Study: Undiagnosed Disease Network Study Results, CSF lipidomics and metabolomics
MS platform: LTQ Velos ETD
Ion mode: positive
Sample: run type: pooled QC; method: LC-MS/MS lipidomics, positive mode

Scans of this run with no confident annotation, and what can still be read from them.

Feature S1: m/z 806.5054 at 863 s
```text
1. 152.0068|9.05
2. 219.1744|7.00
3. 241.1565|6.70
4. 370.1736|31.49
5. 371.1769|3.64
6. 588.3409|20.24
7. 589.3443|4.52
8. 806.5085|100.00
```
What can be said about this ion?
Tentatively CC(C)Cc1cc(Cn2c(=O)n(Cc3cc(CC(C)C)c(O)c(C(C)(C)C)c3)c(=O)n(Cc3cc(CC(C)C)c(O)c(C(C)(C)C)c3)c2=O)cc(C(C)(C)C)c1O or a related isomer (C48H69N3O6, [M+Na]+). Confidence 0.51.
Fragment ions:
806.5085 = C48H69N3NaO6+ (precursor)
219.1744 = C15H23O+
152.0068 = C3H3N3NaO3+
Candidates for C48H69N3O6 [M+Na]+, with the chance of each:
Irganox 3114, CC(C)(C)c1cc(Cn2c(=O)n(Cc3cc(C(C)(C)C)c(O)c(C(C)(C)C)c3)c(=O)n(Cc3cc(C(C)(C)C)c(O)c(C(C)(C)C)c3)c2=O)cc(C(C)(C)C)c1O 0.30
CC(C)Cc1cc(Cn2c(=O)n(Cc3cc(CC(C)C)c(O)c(C(C)(C)C)c3)c(=O)n(Cc3cc(CC(C)C)c(O)c(C(C)(C)C)c3)c2=O)cc(C(C)(C)C)c1O 0.03
other 0.67

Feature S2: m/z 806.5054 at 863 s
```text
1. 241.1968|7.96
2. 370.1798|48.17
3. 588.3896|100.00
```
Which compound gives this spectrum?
Likely formula C48H69N3O6 ([M+Na]+, ion C48H69N3NaO6+). Class: Benzene and substituted derivatives. This scan alone may not settle the call. Confidence 0.75.
Candidates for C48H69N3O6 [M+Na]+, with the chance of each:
Irganox 3114, CC(C)(C)c1cc(Cn2c(=O)n(Cc3cc(C(C)(C)C)c(O)c(C(C)(C)C)c3)c(=O)n(Cc3cc(C(C)(C)C)c(O)c(C(C)(C)C)c3)c2=O)cc(C(C)(C)C)c1O 0.30
other 0.70

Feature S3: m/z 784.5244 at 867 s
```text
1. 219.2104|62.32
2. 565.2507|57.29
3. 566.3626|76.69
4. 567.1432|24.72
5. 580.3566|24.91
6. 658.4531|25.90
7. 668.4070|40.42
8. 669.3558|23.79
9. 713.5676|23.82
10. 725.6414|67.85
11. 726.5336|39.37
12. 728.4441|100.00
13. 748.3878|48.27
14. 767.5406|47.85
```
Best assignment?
Best ion formula, uncertain: C48H70N3O6+. Another ion of the same compound would help confirm this. Much of the strong signal is not assigned to this ion.

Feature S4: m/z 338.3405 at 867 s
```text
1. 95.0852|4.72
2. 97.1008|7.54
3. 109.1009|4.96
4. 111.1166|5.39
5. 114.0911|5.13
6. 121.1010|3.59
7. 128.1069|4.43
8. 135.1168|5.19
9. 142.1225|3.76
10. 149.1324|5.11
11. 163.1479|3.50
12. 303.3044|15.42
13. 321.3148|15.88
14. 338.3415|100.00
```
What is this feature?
Tentatively the lipid FA 22:1 amide (C22H43NO, [M+H]+). Confidence 0.60.
Fragment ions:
338.3415 = C22H44NO+ (precursor)
321.3148 = C22H41O+ (NH3 lost)
303.3044 = C22H39+ (H2O + NH3 lost)
163.1479 = C12H19+
149.1324 = C11H17+
142.1225 = C8H16NO+
135.1168 = C10H15+
128.1069 = C7H14NO+
121.1010 = C9H13+
114.0911 = C6H12NO+
111.1166 = C8H15+
109.1009 = C8H13+
97.1008 = C7H13+
95.0852 = C7H11+

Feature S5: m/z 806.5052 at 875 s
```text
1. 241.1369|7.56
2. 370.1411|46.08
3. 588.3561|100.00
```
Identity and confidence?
Likely formula C48H69N3O6 ([M+Na]+, ion C48H69N3NaO6+). This scan alone may not settle the call. Confidence 0.75.
Fragment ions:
588.3561 = C37H47N3NaO2+
Candidates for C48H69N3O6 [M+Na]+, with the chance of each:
Irganox 3114, CC(C)(C)c1cc(Cn2c(=O)n(Cc3cc(C(C)(C)C)c(O)c(C(C)(C)C)c3)c(=O)n(Cc3cc(C(C)(C)C)c(O)c(C(C)(C)C)c3)c2=O)cc(C(C)(C)C)c1O 0.30
other 0.70

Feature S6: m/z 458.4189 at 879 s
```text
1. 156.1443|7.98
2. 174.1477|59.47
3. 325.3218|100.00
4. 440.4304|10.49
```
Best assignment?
Best ion formula, uncertain: C27H56NO4+.

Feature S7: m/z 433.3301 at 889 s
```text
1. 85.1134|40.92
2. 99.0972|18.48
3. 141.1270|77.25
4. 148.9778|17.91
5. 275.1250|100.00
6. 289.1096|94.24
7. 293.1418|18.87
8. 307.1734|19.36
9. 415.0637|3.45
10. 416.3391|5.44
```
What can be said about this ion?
Best ion formula, uncertain: C27H45O4+. This scan alone may not settle the call. Much of the strong signal is not assigned to this ion.

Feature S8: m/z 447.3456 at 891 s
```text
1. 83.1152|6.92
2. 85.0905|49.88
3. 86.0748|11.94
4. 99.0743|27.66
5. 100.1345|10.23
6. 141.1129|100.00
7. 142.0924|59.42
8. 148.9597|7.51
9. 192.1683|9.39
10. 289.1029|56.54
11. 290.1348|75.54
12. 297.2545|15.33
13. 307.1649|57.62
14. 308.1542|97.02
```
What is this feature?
Best ion formula, uncertain: C28H47O4+. This scan alone may not settle the call. Much of the strong signal is not assigned to this ion.

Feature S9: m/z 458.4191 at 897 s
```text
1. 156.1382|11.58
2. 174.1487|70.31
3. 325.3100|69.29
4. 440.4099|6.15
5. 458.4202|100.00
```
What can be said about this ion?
Best ion formula, uncertain: C27H56NO4+. This scan alone may not settle the call. Confidence 0.82.
Fragment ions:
458.4202 = C27H56NO4+ (precursor)
440.4099 = C27H54NO3+ (H2O lost)
325.3100 = C21H41O2+
174.1487 = C9H20NO2+
156.1382 = C9H18NO+

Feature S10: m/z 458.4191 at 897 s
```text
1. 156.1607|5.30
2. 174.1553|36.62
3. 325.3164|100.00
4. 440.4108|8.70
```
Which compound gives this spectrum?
Best ion formula, uncertain: C27H56NO4+. This scan alone may not settle the call.

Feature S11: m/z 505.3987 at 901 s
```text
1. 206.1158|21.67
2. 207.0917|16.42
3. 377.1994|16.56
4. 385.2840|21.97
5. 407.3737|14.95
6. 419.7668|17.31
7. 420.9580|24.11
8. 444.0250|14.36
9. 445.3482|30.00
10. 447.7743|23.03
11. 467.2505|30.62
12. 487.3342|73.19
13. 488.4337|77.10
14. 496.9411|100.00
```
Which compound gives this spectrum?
Best ion formula, uncertain: C30H53N2O4+. This scan alone may not settle the call. Much of the strong signal is not assigned to this ion.

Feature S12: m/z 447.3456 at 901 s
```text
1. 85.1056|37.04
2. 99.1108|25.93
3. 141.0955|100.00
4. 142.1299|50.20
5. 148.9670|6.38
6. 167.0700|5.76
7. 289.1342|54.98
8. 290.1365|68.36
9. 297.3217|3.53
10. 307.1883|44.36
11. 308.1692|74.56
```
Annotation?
Best ion formula, uncertain: C28H47O4+. This scan alone may not settle the call. Much of the strong signal is not assigned to this ion.

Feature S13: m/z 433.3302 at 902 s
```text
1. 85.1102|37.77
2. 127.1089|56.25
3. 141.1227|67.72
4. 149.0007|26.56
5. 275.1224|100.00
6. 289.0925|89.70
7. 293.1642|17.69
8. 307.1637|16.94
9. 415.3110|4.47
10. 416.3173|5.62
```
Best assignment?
Best ion formula, uncertain: C27H45O4+. This scan alone may not settle the call. Much of the strong signal is not assigned to this ion.

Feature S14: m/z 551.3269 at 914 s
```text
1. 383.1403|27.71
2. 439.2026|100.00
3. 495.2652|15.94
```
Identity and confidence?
[M+H]+ of C34H47O4P; best candidate, uncertain: bis(2,4-ditert-butylphenyl) phenyl phosphate, CC(C)(C)c1ccc(OP(=O)(Oc2ccccc2)Oc2ccc(C(C)(C)C)cc2C(C)(C)C)c(C(C)(C)C)c1. Confidence 0.55.
Fragment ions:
495.2652 = C30H40O4P+ (C4H8 lost)
439.2026 = C26H32O4P+
383.1403 = C22H24O4P+
Candidates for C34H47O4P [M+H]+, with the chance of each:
bis(2,4-ditert-butylphenyl) phenyl phosphate, CC(C)(C)c1ccc(OP(=O)(Oc2ccccc2)Oc2ccc(C(C)(C)C)cc2C(C)(C)C)c(C(C)(C)C)c1 0.55
other 0.45

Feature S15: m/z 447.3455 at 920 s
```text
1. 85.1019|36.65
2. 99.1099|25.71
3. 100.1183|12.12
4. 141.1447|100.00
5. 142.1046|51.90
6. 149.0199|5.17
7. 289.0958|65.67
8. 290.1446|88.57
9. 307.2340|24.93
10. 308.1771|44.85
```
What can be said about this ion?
Best ion formula, uncertain: C28H47O4+. This scan alone may not settle the call. Much of the strong signal is not assigned to this ion.

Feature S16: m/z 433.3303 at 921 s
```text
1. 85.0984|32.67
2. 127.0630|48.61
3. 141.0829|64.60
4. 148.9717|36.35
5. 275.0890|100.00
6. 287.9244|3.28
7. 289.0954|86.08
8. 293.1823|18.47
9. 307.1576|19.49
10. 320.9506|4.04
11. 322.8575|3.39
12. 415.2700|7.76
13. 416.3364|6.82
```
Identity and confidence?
Best ion formula, uncertain: C27H45O4+. This scan alone may not settle the call. Much of the strong signal is not assigned to this ion.

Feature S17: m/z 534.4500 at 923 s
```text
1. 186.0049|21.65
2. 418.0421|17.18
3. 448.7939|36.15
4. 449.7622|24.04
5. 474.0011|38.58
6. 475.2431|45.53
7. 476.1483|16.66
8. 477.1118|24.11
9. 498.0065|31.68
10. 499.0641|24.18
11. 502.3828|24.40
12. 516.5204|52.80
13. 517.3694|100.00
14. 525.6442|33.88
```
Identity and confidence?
Best ion formula, uncertain: C33H60NO4+. This scan alone may not settle the call. Much of the strong signal is not assigned to this ion.

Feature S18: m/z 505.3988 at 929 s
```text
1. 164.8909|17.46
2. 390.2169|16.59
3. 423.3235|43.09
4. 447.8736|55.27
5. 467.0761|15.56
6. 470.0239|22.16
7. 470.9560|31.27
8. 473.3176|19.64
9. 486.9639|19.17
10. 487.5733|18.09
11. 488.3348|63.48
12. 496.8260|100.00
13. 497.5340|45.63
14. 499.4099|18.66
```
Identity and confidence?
Best ion formula, uncertain: C30H53N2O4+. This scan alone may not settle the call. Much of the strong signal is not assigned to this ion.

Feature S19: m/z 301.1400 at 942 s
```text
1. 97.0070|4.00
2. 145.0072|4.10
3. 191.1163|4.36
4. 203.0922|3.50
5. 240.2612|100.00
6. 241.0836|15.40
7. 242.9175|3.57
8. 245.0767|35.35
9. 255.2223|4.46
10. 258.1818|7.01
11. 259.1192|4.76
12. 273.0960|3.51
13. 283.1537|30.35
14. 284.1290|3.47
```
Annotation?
Best ion formula, uncertain: C16H22NaO4+. Another ion of the same compound would help confirm this.

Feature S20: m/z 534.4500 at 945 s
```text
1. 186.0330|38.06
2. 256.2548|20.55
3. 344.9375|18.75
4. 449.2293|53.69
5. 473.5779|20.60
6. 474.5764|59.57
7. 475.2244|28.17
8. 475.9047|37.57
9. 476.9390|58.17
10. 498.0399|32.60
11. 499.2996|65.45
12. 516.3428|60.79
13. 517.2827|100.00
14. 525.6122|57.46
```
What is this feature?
Best ion formula, uncertain: C33H60NO4+. This scan alone may not settle the call. Much of the strong signal is not assigned to this ion.

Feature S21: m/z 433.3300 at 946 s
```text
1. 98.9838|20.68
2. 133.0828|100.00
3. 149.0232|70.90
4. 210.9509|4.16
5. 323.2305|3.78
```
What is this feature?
Best ion formula, uncertain: C27H45O4+. This scan alone may not settle the call. Much of the strong signal is not assigned to this ion.

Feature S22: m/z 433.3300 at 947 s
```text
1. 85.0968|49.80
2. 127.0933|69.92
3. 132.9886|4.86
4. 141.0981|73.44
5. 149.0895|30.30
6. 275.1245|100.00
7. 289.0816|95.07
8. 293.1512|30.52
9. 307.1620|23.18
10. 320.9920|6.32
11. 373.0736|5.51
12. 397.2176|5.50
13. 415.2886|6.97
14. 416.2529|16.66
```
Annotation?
Best ion formula, uncertain: C27H45O4+. This scan alone may not settle the call. Much of the strong signal is not assigned to this ion.

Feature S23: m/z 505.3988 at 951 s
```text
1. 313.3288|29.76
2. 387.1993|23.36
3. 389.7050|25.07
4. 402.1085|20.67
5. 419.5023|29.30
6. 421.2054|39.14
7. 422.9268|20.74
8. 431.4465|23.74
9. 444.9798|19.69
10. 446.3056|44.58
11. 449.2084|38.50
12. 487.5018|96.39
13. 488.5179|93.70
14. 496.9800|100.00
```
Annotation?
Best ion formula, uncertain: C30H53N2O4+. This scan alone may not settle the call. Much of the strong signal is not assigned to this ion.

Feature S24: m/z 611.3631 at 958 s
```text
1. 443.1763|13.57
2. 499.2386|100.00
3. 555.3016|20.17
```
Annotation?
Best ion formula, uncertain: C40H52O3P+. Confidence 0.66.
Fragment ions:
555.3016 = C36H44O3P+ (C4H8 lost)
499.2386 = C32H36O3P+
443.1763 = C28H28O3P+
Candidates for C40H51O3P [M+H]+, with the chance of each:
CC(C)(C)c1ccc(OP(Oc2ccc(-c3ccccc3)cc2)Oc2ccc(C(C)(C)C)cc2C(C)(C)C)c(C(C)(C)C)c1 (in silico) 0.10
other 0.90

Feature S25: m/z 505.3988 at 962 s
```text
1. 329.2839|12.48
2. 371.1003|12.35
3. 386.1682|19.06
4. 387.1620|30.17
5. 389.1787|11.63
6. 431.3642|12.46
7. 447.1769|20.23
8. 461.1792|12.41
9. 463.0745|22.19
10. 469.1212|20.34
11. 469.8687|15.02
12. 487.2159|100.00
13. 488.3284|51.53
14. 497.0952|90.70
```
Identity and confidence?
Best ion formula, uncertain: C30H53N2O4+. This scan alone may not settle the call. Much of the strong signal is not assigned to this ion.

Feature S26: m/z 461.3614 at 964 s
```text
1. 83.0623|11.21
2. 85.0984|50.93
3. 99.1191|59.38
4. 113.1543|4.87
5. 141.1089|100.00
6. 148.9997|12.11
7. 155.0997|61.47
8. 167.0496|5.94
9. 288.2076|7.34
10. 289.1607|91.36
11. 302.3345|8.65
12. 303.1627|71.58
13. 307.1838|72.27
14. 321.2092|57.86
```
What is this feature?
Best ion formula, uncertain: C29H49O4+. This scan alone may not settle the call. Much of the strong signal is not assigned to this ion.

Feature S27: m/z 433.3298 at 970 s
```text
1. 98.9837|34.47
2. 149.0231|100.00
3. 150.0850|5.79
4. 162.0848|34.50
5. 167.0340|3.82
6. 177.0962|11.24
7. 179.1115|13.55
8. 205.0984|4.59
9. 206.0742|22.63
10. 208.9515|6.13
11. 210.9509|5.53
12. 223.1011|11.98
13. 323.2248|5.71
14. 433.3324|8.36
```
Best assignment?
Likely formula C27H44O4 ([M+H]+, ion C27H45O4+).

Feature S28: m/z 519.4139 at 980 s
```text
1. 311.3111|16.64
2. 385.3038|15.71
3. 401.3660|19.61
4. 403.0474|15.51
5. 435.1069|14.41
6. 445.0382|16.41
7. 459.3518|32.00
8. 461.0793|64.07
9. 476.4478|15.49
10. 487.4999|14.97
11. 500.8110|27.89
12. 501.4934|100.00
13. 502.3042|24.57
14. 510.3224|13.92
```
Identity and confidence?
Best ion formula, uncertain: C31H55N2O4+. This scan alone may not settle the call. Much of the strong signal is not assigned to this ion.

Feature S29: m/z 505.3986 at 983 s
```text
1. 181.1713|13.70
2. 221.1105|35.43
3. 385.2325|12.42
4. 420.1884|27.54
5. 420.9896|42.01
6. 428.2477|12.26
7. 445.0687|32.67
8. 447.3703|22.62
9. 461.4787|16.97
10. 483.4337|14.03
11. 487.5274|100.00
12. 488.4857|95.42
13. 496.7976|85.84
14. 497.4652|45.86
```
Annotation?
Best ion formula, uncertain: C30H53N2O4+. This scan alone may not settle the call. Much of the strong signal is not assigned to this ion.
